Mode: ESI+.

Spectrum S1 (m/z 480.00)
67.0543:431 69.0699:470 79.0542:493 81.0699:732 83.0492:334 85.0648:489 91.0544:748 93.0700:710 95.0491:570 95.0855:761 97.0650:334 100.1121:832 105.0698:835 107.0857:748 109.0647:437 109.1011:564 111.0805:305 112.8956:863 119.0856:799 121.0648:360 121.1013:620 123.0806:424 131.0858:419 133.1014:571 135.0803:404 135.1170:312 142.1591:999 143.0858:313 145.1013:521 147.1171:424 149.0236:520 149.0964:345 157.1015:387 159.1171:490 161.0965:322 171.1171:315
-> By mass alone: 171.1171 C13H15+, 159.1171 C12H15+, 157.1015 C12H13+, 149.0964 C10H13O+, 147.1171 C11H15+, 145.1013 C11H13+, 143.0858 C11H11+, 142.1591 C9H20N+, 135.1170 C10H15+, 135.0803 C9H11O+, 133.1014 C10H13+, 131.0858 C10H11+, 123.0806 C8H11O+, 121.1013 C9H13+, 121.0648 C8H9O+, 119.0856 C9H11+, 111.0805 C7H11O+, 109.1011 C8H13+, 109.0647 C7H9O+, 107.0857 C8H11+, 105.0698 C8H9+, 100.1121 C6H14N+, 97.0650 C6H9O+, 95.0855 C7H11+, 95.0491 C6H7O+, 93.0700 C7H9+, 91.0544 C7H7+, 85.0648 C5H9O+, 83.0492 C5H7O+, 81.0699 C6H9+, 79.0542 C6H7+, 69.0699 C5H9+, 67.0543 C5H7+. Formula: undetermined. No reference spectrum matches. tR 1173 s.

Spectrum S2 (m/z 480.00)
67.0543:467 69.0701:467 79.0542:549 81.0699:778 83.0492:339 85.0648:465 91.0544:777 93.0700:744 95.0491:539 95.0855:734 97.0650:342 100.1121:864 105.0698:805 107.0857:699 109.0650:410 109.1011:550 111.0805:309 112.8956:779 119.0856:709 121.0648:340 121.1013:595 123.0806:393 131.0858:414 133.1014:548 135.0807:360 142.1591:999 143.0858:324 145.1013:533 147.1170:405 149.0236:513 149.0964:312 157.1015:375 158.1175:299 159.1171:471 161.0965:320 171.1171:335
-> By mass alone: 171.1171 C13H15+, 159.1171 C12H15+, 158.1175 C8H16NO2+, 157.1015 C12H13+, 149.0964 C10H13O+, 147.1170 C11H15+, 145.1013 C11H13+, 143.0858 C11H11+, 142.1591 C9H20N+, 135.0807 C9H11O+, 133.1014 C10H13+, 131.0858 C10H11+, 123.0806 C8H11O+, 121.1013 C9H13+, 121.0648 C8H9O+, 119.0856 C9H11+, 111.0805 C7H11O+, 109.1011 C8H13+, 109.0650 C7H9O+, 107.0857 C8H11+, 105.0698 C8H9+, 100.1121 C6H14N+, 97.0650 C6H9O+, 95.0855 C7H11+, 95.0491 C6H7O+, 93.0700 C7H9+, 91.0544 C7H7+, 85.0648 C5H9O+, 83.0492 C5H7O+, 81.0699 C6H9+, 79.0542 C6H7+, 69.0701 C5H9+, 67.0543 C5H7+. Formula: undetermined. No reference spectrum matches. tR 1174 s.

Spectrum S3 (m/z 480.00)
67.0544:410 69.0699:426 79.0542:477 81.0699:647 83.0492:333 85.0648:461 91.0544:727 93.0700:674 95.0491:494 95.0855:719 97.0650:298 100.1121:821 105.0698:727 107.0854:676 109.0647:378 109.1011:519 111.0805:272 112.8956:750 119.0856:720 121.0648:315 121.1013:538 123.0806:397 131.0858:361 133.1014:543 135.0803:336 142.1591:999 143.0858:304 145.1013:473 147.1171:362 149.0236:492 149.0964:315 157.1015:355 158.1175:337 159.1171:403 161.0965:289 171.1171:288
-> By mass alone: 171.1171 C13H15+, 159.1171 C12H15+, 158.1175 C8H16NO2+, 157.1015 C12H13+, 149.0964 C10H13O+, 147.1171 C11H15+, 145.1013 C11H13+, 143.0858 C11H11+, 142.1591 C9H20N+, 135.0803 C9H11O+, 133.1014 C10H13+, 131.0858 C10H11+, 123.0806 C8H11O+, 121.1013 C9H13+, 121.0648 C8H9O+, 119.0856 C9H11+, 111.0805 C7H11O+, 109.1011 C8H13+, 109.0647 C7H9O+, 107.0854 C8H11+, 105.0698 C8H9+, 100.1121 C6H14N+, 97.0650 C6H9O+, 95.0855 C7H11+, 95.0491 C6H7O+, 93.0700 C7H9+, 91.0544 C7H7+, 85.0648 C5H9O+, 83.0492 C5H7O+, 81.0699 C6H9+, 79.0542 C6H7+, 69.0699 C5H9+, 67.0544 C5H7+. Formula: undetermined. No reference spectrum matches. tR 1174 s.

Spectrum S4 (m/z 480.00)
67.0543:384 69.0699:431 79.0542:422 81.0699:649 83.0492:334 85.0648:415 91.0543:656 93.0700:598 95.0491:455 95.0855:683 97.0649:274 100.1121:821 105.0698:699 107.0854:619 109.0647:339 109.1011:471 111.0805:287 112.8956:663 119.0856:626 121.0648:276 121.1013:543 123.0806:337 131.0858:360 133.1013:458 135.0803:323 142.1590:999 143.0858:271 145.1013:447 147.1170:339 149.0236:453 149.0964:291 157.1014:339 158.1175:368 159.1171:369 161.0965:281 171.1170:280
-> By mass alone: 171.1170 C13H15+, 159.1171 C12H15+, 158.1175 C8H16NO2+, 157.1014 C12H13+, 149.0964 C10H13O+, 147.1170 C11H15+, 145.1013 C11H13+, 143.0858 C11H11+, 142.1590 C9H20N+, 135.0803 C9H11O+, 133.1013 C10H13+, 131.0858 C10H11+, 123.0806 C8H11O+, 121.1013 C9H13+, 121.0648 C8H9O+, 119.0856 C9H11+, 111.0805 C7H11O+, 109.1011 C8H13+, 109.0647 C7H9O+, 107.0854 C8H11+, 105.0698 C8H9+, 100.1121 C6H14N+, 97.0649 C6H9O+, 95.0855 C7H11+, 95.0491 C6H7O+, 93.0700 C7H9+, 91.0543 C7H7+, 85.0648 C5H9O+, 83.0492 C5H7O+, 81.0699 C6H9+, 79.0542 C6H7+, 69.0699 C5H9+, 67.0543 C5H7+. Formula: undetermined. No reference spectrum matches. tR 1175 s.

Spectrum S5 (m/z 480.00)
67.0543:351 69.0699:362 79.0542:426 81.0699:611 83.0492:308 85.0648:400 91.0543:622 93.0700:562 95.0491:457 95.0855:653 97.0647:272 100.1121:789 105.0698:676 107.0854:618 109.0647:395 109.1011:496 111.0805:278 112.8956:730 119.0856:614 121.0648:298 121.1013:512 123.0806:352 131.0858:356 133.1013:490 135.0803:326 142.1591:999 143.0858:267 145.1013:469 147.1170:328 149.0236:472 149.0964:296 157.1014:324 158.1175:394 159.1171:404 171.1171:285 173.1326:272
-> By mass alone: 173.1326 C13H17+, 171.1171 C13H15+, 159.1171 C12H15+, 158.1175 C8H16NO2+, 157.1014 C12H13+, 149.0964 C10H13O+, 147.1170 C11H15+, 145.1013 C11H13+, 143.0858 C11H11+, 142.1591 C9H20N+, 135.0803 C9H11O+, 133.1013 C10H13+, 131.0858 C10H11+, 123.0806 C8H11O+, 121.1013 C9H13+, 121.0648 C8H9O+, 119.0856 C9H11+, 111.0805 C7H11O+, 109.1011 C8H13+, 109.0647 C7H9O+, 107.0854 C8H11+, 105.0698 C8H9+, 100.1121 C6H14N+, 97.0647 C6H9O+, 95.0855 C7H11+, 95.0491 C6H7O+, 93.0700 C7H9+, 91.0543 C7H7+, 85.0648 C5H9O+, 83.0492 C5H7O+, 81.0699 C6H9+, 79.0542 C6H7+, 69.0699 C5H9+, 67.0543 C5H7+. Formula: undetermined. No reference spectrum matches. tR 1175 s.

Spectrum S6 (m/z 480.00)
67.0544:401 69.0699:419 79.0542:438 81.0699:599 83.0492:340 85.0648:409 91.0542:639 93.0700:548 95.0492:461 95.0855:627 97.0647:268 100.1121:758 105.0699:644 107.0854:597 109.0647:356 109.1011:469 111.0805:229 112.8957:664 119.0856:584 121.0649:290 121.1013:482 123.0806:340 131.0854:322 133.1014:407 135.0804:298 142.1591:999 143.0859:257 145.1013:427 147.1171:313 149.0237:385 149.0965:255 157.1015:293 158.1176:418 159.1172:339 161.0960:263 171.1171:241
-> By mass alone: 171.1171 C13H15+, 159.1172 C12H15+, 158.1176 C8H16NO2+, 157.1015 C12H13+, 149.0965 C10H13O+, 147.1171 C11H15+, 145.1013 C11H13+, 143.0859 C11H11+, 142.1591 C9H20N+, 135.0804 C9H11O+, 133.1014 C10H13+, 131.0854 C10H11+, 123.0806 C8H11O+, 121.1013 C9H13+, 121.0649 C8H9O+, 119.0856 C9H11+, 111.0805 C7H11O+, 109.1011 C8H13+, 109.0647 C7H9O+, 107.0854 C8H11+, 105.0699 C8H9+, 100.1121 C6H14N+, 97.0647 C6H9O+, 95.0855 C7H11+, 95.0492 C6H7O+, 93.0700 C7H9+, 91.0542 C7H7+, 85.0648 C5H9O+, 83.0492 C5H7O+, 81.0699 C6H9+, 79.0542 C6H7+, 69.0699 C5H9+, 67.0544 C5H7+. Formula: undetermined. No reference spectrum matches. tR 1175 s.

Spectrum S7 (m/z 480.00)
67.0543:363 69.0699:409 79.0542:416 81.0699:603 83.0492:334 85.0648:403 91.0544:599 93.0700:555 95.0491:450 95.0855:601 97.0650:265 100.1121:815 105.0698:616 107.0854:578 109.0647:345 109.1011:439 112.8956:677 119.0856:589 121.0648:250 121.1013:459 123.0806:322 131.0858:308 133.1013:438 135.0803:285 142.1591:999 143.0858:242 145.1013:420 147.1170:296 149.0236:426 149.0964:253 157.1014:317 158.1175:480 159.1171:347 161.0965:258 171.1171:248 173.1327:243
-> By mass alone: 173.1327 C13H17+, 171.1171 C13H15+, 159.1171 C12H15+, 158.1175 C8H16NO2+, 157.1014 C12H13+, 149.0964 C10H13O+, 147.1170 C11H15+, 145.1013 C11H13+, 143.0858 C11H11+, 142.1591 C9H20N+, 135.0803 C9H11O+, 133.1013 C10H13+, 131.0858 C10H11+, 123.0806 C8H11O+, 121.1013 C9H13+, 121.0648 C8H9O+, 119.0856 C9H11+, 109.1011 C8H13+, 109.0647 C7H9O+, 107.0854 C8H11+, 105.0698 C8H9+, 100.1121 C6H14N+, 97.0650 C6H9O+, 95.0855 C7H11+, 95.0491 C6H7O+, 93.0700 C7H9+, 91.0544 C7H7+, 85.0648 C5H9O+, 83.0492 C5H7O+, 81.0699 C6H9+, 79.0542 C6H7+, 69.0699 C5H9+, 67.0543 C5H7+. Formula: undetermined. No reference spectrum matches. tR 1175 s.

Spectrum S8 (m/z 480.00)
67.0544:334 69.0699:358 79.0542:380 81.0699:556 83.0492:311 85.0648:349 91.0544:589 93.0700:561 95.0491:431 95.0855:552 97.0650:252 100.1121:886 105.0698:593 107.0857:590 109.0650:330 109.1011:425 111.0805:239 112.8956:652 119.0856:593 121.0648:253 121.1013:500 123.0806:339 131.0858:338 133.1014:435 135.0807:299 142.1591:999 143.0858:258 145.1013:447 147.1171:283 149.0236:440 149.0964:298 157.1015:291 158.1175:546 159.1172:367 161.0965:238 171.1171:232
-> By mass alone: 171.1171 C13H15+, 159.1172 C12H15+, 158.1175 C8H16NO2+, 157.1015 C12H13+, 149.0964 C10H13O+, 147.1171 C11H15+, 145.1013 C11H13+, 143.0858 C11H11+, 142.1591 C9H20N+, 135.0807 C9H11O+, 133.1014 C10H13+, 131.0858 C10H11+, 123.0806 C8H11O+, 121.1013 C9H13+, 121.0648 C8H9O+, 119.0856 C9H11+, 111.0805 C7H11O+, 109.1011 C8H13+, 109.0650 C7H9O+, 107.0857 C8H11+, 105.0698 C8H9+, 100.1121 C6H14N+, 97.0650 C6H9O+, 95.0855 C7H11+, 95.0491 C6H7O+, 93.0700 C7H9+, 91.0544 C7H7+, 85.0648 C5H9O+, 83.0492 C5H7O+, 81.0699 C6H9+, 79.0542 C6H7+, 69.0699 C5H9+, 67.0544 C5H7+. Formula: undetermined. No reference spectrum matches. tR 1176 s.

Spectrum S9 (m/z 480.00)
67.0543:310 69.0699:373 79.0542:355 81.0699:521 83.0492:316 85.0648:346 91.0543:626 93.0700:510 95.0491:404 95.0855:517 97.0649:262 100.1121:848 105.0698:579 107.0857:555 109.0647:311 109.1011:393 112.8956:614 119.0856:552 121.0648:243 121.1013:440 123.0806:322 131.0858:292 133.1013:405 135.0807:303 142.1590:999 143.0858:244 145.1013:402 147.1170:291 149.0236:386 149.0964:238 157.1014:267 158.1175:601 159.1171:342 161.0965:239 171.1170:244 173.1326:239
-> By mass alone: 173.1326 C13H17+, 171.1170 C13H15+, 159.1171 C12H15+, 158.1175 C8H16NO2+, 157.1014 C12H13+, 149.0964 C10H13O+, 147.1170 C11H15+, 145.1013 C11H13+, 143.0858 C11H11+, 142.1590 C9H20N+, 135.0807 C9H11O+, 133.1013 C10H13+, 131.0858 C10H11+, 123.0806 C8H11O+, 121.1013 C9H13+, 121.0648 C8H9O+, 119.0856 C9H11+, 109.1011 C8H13+, 109.0647 C7H9O+, 107.0857 C8H11+, 105.0698 C8H9+, 100.1121 C6H14N+, 97.0649 C6H9O+, 95.0855 C7H11+, 95.0491 C6H7O+, 93.0700 C7H9+, 91.0543 C7H7+, 85.0648 C5H9O+, 83.0492 C5H7O+, 81.0699 C6H9+, 79.0542 C6H7+, 69.0699 C5H9+, 67.0543 C5H7+. Formula: undetermined. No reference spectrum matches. tR 1176 s.

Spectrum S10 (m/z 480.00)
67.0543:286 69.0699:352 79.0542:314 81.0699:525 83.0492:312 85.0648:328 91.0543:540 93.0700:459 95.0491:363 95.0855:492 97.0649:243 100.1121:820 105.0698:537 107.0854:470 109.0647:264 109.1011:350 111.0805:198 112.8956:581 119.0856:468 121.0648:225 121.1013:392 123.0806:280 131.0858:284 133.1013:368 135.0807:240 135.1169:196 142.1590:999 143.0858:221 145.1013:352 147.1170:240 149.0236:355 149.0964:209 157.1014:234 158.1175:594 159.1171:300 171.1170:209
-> By mass alone: 171.1170 C13H15+, 159.1171 C12H15+, 158.1175 C8H16NO2+, 157.1014 C12H13+, 149.0964 C10H13O+, 147.1170 C11H15+, 145.1013 C11H13+, 143.0858 C11H11+, 142.1590 C9H20N+, 135.1169 C10H15+, 135.0807 C9H11O+, 133.1013 C10H13+, 131.0858 C10H11+, 123.0806 C8H11O+, 121.1013 C9H13+, 121.0648 C8H9O+, 119.0856 C9H11+, 111.0805 C7H11O+, 109.1011 C8H13+, 109.0647 C7H9O+, 107.0854 C8H11+, 105.0698 C8H9+, 100.1121 C6H14N+, 97.0649 C6H9O+, 95.0855 C7H11+, 95.0491 C6H7O+, 93.0700 C7H9+, 91.0543 C7H7+, 85.0648 C5H9O+, 83.0492 C5H7O+, 81.0699 C6H9+, 79.0542 C6H7+, 69.0699 C5H9+, 67.0543 C5H7+. Formula: undetermined. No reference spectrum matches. tR 1176 s.

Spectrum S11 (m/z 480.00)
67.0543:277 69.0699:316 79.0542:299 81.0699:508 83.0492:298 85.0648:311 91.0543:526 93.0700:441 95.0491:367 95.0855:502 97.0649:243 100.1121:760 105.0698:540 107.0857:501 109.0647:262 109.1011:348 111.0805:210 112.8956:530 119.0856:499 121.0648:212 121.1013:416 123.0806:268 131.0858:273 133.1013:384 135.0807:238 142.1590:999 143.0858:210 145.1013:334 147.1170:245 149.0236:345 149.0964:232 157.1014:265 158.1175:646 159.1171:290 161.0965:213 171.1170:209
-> By mass alone: 171.1170 C13H15+, 159.1171 C12H15+, 158.1175 C8H16NO2+, 157.1014 C12H13+, 149.0964 C10H13O+, 147.1170 C11H15+, 145.1013 C11H13+, 143.0858 C11H11+, 142.1590 C9H20N+, 135.0807 C9H11O+, 133.1013 C10H13+, 131.0858 C10H11+, 123.0806 C8H11O+, 121.1013 C9H13+, 121.0648 C8H9O+, 119.0856 C9H11+, 111.0805 C7H11O+, 109.1011 C8H13+, 109.0647 C7H9O+, 107.0857 C8H11+, 105.0698 C8H9+, 100.1121 C6H14N+, 97.0649 C6H9O+, 95.0855 C7H11+, 95.0491 C6H7O+, 93.0700 C7H9+, 91.0543 C7H7+, 85.0648 C5H9O+, 83.0492 C5H7O+, 81.0699 C6H9+, 79.0542 C6H7+, 69.0699 C5H9+, 67.0543 C5H7+. Formula: undetermined. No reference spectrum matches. tR 1177 s.

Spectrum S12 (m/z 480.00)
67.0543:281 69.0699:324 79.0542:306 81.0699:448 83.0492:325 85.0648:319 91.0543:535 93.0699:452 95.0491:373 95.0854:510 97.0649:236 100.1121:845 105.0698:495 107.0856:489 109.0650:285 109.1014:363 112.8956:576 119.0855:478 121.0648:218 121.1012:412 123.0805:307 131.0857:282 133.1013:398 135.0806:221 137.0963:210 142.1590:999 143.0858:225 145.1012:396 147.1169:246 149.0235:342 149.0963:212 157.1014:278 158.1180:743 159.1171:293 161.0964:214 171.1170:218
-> By mass alone: 171.1170 C13H15+, 159.1171 C12H15+, 158.1180 C8H16NO2+, 157.1014 C12H13+, 149.0963 C10H13O+, 147.1169 C11H15+, 145.1012 C11H13+, 143.0858 C11H11+, 142.1590 C9H20N+, 137.0963 C9H13O+, 135.0806 C9H11O+, 133.1013 C10H13+, 131.0857 C10H11+, 123.0805 C8H11O+, 121.1012 C9H13+, 121.0648 C8H9O+, 119.0855 C9H11+, 109.1014 C8H13+, 109.0650 C7H9O+, 107.0856 C8H11+, 105.0698 C8H9+, 100.1121 C6H14N+, 97.0649 C6H9O+, 95.0854 C7H11+, 95.0491 C6H7O+, 93.0699 C7H9+, 91.0543 C7H7+, 85.0648 C5H9O+, 83.0492 C5H7O+, 81.0699 C6H9+, 79.0542 C6H7+, 69.0699 C5H9+, 67.0543 C5H7+. Formula: undetermined. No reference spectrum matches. tR 1177 s.

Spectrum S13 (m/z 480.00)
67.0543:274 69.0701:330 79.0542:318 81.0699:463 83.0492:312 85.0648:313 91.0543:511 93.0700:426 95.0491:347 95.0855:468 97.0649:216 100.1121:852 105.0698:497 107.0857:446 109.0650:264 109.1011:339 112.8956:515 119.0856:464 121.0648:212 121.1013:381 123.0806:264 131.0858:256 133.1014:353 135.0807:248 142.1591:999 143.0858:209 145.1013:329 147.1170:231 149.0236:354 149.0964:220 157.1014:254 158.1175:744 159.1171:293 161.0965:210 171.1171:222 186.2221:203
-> By mass alone: 171.1171 C13H15+, 159.1171 C12H15+, 158.1175 C8H16NO2+, 157.1014 C12H13+, 149.0964 C10H13O+, 147.1170 C11H15+, 145.1013 C11H13+, 143.0858 C11H11+, 142.1591 C9H20N+, 135.0807 C9H11O+, 133.1014 C10H13+, 131.0858 C10H11+, 123.0806 C8H11O+, 121.1013 C9H13+, 121.0648 C8H9O+, 119.0856 C9H11+, 109.1011 C8H13+, 109.0650 C7H9O+, 107.0857 C8H11+, 105.0698 C8H9+, 100.1121 C6H14N+, 97.0649 C6H9O+, 95.0855 C7H11+, 95.0491 C6H7O+, 93.0700 C7H9+, 91.0543 C7H7+, 85.0648 C5H9O+, 83.0492 C5H7O+, 81.0699 C6H9+, 79.0542 C6H7+, 69.0701 C5H9+, 67.0543 C5H7+. Formula: undetermined. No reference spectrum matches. tR 1177 s.

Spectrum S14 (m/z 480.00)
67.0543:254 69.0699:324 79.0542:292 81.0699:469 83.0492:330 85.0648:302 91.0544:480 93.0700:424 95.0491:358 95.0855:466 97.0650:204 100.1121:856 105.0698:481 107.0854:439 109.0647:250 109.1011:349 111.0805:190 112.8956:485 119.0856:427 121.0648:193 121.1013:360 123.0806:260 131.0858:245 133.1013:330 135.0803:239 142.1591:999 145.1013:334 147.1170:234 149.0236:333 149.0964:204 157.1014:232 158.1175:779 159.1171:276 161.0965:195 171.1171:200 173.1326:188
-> By mass alone: 173.1326 C13H17+, 171.1171 C13H15+, 159.1171 C12H15+, 158.1175 C8H16NO2+, 157.1014 C12H13+, 149.0964 C10H13O+, 147.1170 C11H15+, 145.1013 C11H13+, 142.1591 C9H20N+, 135.0803 C9H11O+, 133.1013 C10H13+, 131.0858 C10H11+, 123.0806 C8H11O+, 121.1013 C9H13+, 121.0648 C8H9O+, 119.0856 C9H11+, 111.0805 C7H11O+, 109.1011 C8H13+, 109.0647 C7H9O+, 107.0854 C8H11+, 105.0698 C8H9+, 100.1121 C6H14N+, 97.0650 C6H9O+, 95.0855 C7H11+, 95.0491 C6H7O+, 93.0700 C7H9+, 91.0544 C7H7+, 85.0648 C5H9O+, 83.0492 C5H7O+, 81.0699 C6H9+, 79.0542 C6H7+, 69.0699 C5H9+, 67.0543 C5H7+. Formula: undetermined. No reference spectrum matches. tR 1177 s.

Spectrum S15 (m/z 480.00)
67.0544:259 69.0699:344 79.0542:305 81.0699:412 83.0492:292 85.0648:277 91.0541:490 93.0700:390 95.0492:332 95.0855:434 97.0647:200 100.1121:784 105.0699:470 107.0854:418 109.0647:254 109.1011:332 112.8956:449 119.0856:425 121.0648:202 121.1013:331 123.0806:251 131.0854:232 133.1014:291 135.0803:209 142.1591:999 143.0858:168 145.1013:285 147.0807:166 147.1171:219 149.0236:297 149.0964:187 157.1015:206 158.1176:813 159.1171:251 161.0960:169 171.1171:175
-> By mass alone: 171.1171 C13H15+, 159.1171 C12H15+, 158.1176 C8H16NO2+, 157.1015 C12H13+, 149.0964 C10H13O+, 147.1171 C11H15+, 145.1013 C11H13+, 143.0858 C11H11+, 142.1591 C9H20N+, 135.0803 C9H11O+, 133.1014 C10H13+, 131.0854 C10H11+, 123.0806 C8H11O+, 121.1013 C9H13+, 121.0648 C8H9O+, 119.0856 C9H11+, 109.1011 C8H13+, 109.0647 C7H9O+, 107.0854 C8H11+, 105.0699 C8H9+, 100.1121 C6H14N+, 97.0647 C6H9O+, 95.0855 C7H11+, 95.0492 C6H7O+, 93.0700 C7H9+, 91.0541 C7H7+, 85.0648 C5H9O+, 83.0492 C5H7O+, 81.0699 C6H9+, 79.0542 C6H7+, 69.0699 C5H9+, 67.0544 C5H7+. Formula: undetermined. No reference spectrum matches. tR 1178 s.

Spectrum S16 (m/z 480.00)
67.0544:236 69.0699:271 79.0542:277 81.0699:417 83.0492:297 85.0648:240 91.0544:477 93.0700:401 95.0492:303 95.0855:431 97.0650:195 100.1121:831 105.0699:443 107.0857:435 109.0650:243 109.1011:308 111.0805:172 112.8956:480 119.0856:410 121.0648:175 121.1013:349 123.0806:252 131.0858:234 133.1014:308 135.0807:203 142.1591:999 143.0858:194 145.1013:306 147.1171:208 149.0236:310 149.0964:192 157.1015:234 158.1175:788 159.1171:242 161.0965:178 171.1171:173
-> By mass alone: 171.1171 C13H15+, 159.1171 C12H15+, 158.1175 C8H16NO2+, 157.1015 C12H13+, 149.0964 C10H13O+, 147.1171 C11H15+, 145.1013 C11H13+, 143.0858 C11H11+, 142.1591 C9H20N+, 135.0807 C9H11O+, 133.1014 C10H13+, 131.0858 C10H11+, 123.0806 C8H11O+, 121.1013 C9H13+, 121.0648 C8H9O+, 119.0856 C9H11+, 111.0805 C7H11O+, 109.1011 C8H13+, 109.0650 C7H9O+, 107.0857 C8H11+, 105.0699 C8H9+, 100.1121 C6H14N+, 97.0650 C6H9O+, 95.0855 C7H11+, 95.0492 C6H7O+, 93.0700 C7H9+, 91.0544 C7H7+, 85.0648 C5H9O+, 83.0492 C5H7O+, 81.0699 C6H9+, 79.0542 C6H7+, 69.0699 C5H9+, 67.0544 C5H7+. Formula: undetermined. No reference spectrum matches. tR 1178 s.

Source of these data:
Species named by the depositors: Water
Study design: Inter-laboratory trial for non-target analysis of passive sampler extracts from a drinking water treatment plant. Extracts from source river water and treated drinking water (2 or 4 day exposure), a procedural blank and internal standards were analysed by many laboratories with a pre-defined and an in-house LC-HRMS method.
Run details: material: river water passive sampler extract; method: pre-defined method, reversed-phase LC-HRMS
MassIVE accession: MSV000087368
